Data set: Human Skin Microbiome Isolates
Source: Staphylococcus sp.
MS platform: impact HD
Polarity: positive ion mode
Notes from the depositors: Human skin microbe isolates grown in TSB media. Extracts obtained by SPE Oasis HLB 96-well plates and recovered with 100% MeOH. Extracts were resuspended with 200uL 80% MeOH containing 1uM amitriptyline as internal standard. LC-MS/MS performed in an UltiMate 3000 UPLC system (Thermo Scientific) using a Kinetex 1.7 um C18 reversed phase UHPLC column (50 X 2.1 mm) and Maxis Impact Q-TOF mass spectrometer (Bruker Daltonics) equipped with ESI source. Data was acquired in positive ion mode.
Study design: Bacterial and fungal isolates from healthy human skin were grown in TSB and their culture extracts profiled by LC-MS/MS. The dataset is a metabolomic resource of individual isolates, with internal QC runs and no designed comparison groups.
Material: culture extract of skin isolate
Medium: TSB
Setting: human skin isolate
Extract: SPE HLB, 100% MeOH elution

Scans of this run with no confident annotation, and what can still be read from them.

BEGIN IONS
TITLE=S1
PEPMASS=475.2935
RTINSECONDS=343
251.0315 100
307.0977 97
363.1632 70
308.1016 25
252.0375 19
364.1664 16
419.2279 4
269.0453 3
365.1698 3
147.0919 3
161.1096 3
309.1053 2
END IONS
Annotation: Tentative composition C26H35N8O+. Another ion of the same compound would help confirm this. Much of the strong signal is not assigned to this ion.

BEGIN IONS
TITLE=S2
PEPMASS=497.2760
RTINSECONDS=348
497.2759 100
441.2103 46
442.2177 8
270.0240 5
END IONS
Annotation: Tentative composition C27H37N4O5+. This scan alone may not settle the call.

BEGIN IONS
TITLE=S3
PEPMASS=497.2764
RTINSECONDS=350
497.2762 100 C26H34N8NaO+ precursor
441.2118 30 C22H26N8NaO+ (loss of C4H8)
442.2085 9
309.1115 4 C18H14N4Na+
END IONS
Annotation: Tentative composition C26H34N8NaO+. This scan alone may not settle the call. Estimated probability 0.76.

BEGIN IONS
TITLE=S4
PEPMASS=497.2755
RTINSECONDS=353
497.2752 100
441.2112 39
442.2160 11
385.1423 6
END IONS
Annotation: Tentative composition C27H37N4O5+. This scan alone may not settle the call.

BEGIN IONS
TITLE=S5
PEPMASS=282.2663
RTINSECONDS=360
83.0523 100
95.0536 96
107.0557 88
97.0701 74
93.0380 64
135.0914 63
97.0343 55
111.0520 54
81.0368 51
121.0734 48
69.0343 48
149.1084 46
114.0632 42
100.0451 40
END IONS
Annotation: No confident formula. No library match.

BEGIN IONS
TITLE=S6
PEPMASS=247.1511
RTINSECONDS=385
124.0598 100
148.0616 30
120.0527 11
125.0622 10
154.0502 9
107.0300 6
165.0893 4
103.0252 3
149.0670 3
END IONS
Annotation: No confident formula. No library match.

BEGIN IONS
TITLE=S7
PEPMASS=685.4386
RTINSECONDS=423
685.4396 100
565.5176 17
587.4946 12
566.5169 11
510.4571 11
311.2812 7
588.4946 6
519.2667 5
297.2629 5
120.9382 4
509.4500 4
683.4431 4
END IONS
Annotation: Tentative composition C42H63NaO4P+. Another ion of the same compound would help confirm this.

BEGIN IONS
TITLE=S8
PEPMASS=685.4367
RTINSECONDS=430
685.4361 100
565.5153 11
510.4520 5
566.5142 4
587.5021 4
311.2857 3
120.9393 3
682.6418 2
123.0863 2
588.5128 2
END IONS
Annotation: Tentative composition C37H67O7P2+. This scan alone may not settle the call.

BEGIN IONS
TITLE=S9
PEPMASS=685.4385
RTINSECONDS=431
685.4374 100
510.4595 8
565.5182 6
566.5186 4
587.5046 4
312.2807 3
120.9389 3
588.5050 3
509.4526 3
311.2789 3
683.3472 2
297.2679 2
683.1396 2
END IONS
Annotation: Tentative composition C37H67O7P2+. This scan alone may not settle the call.

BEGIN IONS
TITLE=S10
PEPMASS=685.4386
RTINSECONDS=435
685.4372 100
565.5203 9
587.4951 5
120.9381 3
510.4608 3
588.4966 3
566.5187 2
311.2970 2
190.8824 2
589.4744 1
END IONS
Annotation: Tentative composition C37H67O7P2+. This scan alone may not settle the call.

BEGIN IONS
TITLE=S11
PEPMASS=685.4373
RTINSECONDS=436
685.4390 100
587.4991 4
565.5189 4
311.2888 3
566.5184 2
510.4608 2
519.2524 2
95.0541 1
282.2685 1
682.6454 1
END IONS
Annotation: Tentative composition C37H67O7P2+. This scan alone may not settle the call.

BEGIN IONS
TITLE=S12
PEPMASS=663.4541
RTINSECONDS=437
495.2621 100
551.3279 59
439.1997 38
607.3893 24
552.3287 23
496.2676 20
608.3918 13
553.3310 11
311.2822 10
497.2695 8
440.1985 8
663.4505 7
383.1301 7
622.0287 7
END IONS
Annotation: Composition C42H64O4P+; not identified further. This scan alone may not settle the call.

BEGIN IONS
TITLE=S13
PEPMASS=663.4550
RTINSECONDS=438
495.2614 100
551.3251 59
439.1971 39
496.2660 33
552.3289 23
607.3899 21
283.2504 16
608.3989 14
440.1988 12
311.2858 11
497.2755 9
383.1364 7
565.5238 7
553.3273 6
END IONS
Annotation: Composition C42H64O4P+; not identified further. This scan alone may not settle the call.

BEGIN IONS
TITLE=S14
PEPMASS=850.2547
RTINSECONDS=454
355.0618 100
359.0192 39
299.0490 39
356.0623 38
371.0928 36
429.0841 23 C24H15NO7+•
284.9951 20
223.0475 20 C10H9NO5+•
357.0594 19 C18H13O8+
360.0177 12 C9H12O15+•
225.0257 11
372.0952 11
430.0829 10 C13H20NO15+
300.0501 10
END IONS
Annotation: Tentative composition C42H44NO18+. Another ion of the same compound would help confirm this. Estimated probability 0.78.

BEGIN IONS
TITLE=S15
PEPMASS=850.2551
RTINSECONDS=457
355.0610 100
299.0502 39
359.0203 36
356.0618 36
371.0920 35 C23H15O5+
429.0833 22 C24H15NO7+•
284.9970 20 C6H7NO12+•
357.0580 19
223.0462 18
372.0952 15
430.0837 13
281.0391 13
445.1130 11 C22H21O10+
361.0186 11 C16H9O10+
END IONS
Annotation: Tentative composition C42H44NO18+. Another ion of the same compound would help confirm this. Estimated probability 0.76.

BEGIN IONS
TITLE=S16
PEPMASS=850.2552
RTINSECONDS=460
355.0623 100
371.0908 52 C23H15O5+
299.0493 52
359.0176 45
356.0598 35 C11H16O13+•
429.0824 31 C21H17O10+
357.0580 26
284.9972 26 C6H7NO12+•
223.0483 22 C10H9NO5+•
430.0815 19 C13H20NO15+
372.0919 17
281.0384 17
297.0706 15
445.1129 14 C22H21O10+
END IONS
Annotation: Tentative composition C42H44NO18+. Another ion of the same compound would help confirm this. Estimated probability 0.77.

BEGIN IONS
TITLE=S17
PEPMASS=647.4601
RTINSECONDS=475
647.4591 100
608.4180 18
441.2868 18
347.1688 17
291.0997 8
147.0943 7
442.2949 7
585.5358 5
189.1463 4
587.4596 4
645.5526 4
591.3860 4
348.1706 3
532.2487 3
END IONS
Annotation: Tentative composition C42H64O3P+. The call may need more than this one scan.

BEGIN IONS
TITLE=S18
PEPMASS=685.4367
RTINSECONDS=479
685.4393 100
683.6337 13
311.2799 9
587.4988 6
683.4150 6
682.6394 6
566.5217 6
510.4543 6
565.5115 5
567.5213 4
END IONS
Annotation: Tentative composition C42H63NaO4P+. Another ion of the same compound would help confirm this.

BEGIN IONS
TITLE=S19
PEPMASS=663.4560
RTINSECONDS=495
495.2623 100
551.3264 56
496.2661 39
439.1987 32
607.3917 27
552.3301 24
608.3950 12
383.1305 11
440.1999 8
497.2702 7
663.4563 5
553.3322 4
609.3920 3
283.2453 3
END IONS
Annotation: Composition C42H64O4P+; not identified further. This scan alone may not settle the call.

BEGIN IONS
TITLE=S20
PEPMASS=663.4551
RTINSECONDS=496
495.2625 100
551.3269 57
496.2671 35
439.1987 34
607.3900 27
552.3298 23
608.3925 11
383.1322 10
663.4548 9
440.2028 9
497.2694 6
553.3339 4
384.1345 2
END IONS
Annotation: Composition C42H64O4P+; not identified further. This scan alone may not settle the call.

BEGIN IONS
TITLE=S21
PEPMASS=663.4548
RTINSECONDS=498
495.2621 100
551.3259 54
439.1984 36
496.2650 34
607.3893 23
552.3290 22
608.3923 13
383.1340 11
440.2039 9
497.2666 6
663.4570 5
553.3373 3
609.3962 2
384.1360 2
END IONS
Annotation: Composition C42H64O4P+; not identified further. This scan alone may not settle the call.

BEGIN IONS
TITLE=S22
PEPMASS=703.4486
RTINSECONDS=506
551.3267 100
607.3923 82 C38H56O4P+ (loss of C4H9NaO)
495.2615 74
663.4561 65
439.1989 16
552.3294 11
701.4053 11
608.3965 9
194.9839 8
496.2680 7
664.4536 5
703.4495 4 C42H65NaO5P+ precursor
440.1982 3
226.9335 3
END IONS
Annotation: Tentative composition C42H65NaO5P+. Estimated probability 0.87.

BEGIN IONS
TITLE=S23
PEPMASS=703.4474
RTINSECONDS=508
551.3253 100 C32H49NaO4P+
607.3909 86 C38H56O4P+ (loss of C4H9NaO)
495.2636 79 C28H41NaO4P+
663.4516 62
439.1968 17
496.2659 13
701.4138 10
194.9820 10 C6H5NaO4P+
664.4677 7
552.3293 6
608.3922 5
509.4650 4
END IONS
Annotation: Tentative composition C42H65NaO5P+. Estimated probability 0.87.

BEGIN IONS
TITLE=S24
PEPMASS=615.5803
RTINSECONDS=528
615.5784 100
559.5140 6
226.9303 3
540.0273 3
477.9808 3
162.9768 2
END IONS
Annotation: Likely inorganic or metal-containing ion. Estimated probability 0.65.

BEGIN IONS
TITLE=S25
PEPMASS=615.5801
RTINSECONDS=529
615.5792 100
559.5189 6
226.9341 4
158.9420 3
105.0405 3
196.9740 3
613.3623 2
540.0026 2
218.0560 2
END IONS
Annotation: Tentative composition C38H76N2NaO2+. This scan alone may not settle the call.

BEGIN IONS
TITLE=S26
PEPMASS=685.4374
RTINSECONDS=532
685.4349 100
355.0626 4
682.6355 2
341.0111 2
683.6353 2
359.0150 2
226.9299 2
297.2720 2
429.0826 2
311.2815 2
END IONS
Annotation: Composition C42H63NaO4P+; not identified further. Another ion of the same compound would help confirm this.

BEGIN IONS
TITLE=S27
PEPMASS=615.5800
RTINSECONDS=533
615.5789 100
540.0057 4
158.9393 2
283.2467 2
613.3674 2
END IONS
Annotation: Tentative composition C38H76N2NaO2+. This scan alone may not settle the call.

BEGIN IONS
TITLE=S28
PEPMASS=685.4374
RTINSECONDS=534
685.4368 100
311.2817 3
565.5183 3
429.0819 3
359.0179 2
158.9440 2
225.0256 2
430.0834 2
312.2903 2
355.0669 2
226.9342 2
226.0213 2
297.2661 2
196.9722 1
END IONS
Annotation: Composition C42H63NaO4P+; not identified further. Another ion of the same compound would help confirm this.

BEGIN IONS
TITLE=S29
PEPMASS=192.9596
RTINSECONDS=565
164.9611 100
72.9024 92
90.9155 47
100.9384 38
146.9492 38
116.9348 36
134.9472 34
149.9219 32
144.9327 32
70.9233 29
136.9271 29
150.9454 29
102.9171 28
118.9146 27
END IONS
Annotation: Likely inorganic or metal-containing ion. Estimated probability 0.80.
